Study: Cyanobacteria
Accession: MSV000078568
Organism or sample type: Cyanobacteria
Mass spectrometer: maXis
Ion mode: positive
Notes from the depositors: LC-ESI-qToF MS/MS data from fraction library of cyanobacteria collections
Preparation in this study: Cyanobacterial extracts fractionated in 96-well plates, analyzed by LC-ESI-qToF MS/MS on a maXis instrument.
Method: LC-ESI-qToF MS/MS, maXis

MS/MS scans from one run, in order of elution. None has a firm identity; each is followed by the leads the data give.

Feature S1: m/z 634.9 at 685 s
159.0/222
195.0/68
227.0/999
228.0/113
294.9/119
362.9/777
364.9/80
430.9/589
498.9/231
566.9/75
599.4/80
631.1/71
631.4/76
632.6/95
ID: Likely inorganic or metal-containing ion. (p = 0.80)

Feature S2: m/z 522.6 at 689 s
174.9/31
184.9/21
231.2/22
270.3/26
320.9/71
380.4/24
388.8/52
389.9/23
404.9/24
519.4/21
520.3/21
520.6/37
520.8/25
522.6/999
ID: Tentative composition C36H76N+.

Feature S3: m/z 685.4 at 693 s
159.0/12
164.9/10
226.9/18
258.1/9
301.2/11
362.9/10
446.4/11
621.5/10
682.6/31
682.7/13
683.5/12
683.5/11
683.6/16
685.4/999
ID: Tentative composition C42H63NaO4P+. Another ion of the same compound would help confirm this.

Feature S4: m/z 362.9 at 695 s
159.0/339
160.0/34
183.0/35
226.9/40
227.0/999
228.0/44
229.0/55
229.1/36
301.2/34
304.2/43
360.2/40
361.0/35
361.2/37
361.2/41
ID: Likely inorganic or metal-containing ion. (p = 0.80)

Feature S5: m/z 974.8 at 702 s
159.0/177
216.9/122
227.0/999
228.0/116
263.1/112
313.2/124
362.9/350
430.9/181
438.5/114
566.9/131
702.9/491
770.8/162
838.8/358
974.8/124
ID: Tentative composition C63H108NO6+. A better scan would help confirm this.

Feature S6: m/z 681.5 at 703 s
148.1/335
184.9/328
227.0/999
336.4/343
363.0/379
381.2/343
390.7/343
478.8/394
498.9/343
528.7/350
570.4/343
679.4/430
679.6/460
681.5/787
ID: Tentative composition C42H67NO4P+. The selected precursor is its M+1 isotope peak.

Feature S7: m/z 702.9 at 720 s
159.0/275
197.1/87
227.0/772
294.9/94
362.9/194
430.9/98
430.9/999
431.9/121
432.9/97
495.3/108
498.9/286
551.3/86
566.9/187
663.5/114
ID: Reads as salt cluster ion (C10H6O16F6Na9+). (p = 0.91)

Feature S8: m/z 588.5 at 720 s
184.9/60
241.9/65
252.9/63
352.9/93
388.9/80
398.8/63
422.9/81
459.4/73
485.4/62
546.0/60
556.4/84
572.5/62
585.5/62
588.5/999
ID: Tentative composition C35H67NNaO4+. Another ion of the same compound would help confirm this.

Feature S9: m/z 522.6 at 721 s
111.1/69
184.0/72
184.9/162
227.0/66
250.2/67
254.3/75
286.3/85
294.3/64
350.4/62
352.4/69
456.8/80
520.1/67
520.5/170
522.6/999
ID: Tentative composition C36H76N+. A better scan would help confirm this.

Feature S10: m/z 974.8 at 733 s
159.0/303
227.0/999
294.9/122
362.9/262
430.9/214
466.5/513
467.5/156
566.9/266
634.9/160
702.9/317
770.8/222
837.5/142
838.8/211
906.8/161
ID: Tentative composition C63H108NO6+. A better scan would help confirm this.

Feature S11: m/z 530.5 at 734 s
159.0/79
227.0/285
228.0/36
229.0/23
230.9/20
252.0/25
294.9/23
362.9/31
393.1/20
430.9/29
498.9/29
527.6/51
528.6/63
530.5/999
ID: Tentative composition C34H69NNaO+. Another ion of the same compound would help confirm this.

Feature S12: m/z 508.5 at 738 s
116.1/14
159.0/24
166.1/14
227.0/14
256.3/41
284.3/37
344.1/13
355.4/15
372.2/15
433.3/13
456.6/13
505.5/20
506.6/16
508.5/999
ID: Tentative composition C34H70NO+.

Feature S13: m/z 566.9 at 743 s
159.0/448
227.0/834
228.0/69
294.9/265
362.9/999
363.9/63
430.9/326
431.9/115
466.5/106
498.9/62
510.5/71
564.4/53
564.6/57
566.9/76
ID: Likely inorganic or metal-containing ion. (p = 0.80)

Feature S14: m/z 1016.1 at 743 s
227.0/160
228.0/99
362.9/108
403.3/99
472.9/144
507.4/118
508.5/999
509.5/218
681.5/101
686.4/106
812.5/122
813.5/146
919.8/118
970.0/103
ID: Tentative composition C68H139N2O2+. Another ion of the same compound would help confirm this.

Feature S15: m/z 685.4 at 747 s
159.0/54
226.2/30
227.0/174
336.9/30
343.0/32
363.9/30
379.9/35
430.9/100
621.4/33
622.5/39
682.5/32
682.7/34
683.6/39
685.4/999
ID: Ion formula C42H63NaO4P+; adduct and structure open. Another ion of the same compound would help confirm this.

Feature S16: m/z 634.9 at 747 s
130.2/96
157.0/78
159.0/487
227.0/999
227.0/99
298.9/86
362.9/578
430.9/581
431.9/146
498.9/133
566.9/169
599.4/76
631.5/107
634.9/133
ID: Likely inorganic or metal-containing ion. (p = 0.80)

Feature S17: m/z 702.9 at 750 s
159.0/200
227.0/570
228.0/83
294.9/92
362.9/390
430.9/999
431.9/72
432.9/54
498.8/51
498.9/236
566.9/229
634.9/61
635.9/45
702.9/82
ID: Reads as salt cluster ion (C10H6O16F6Na9+). (p = 0.91)
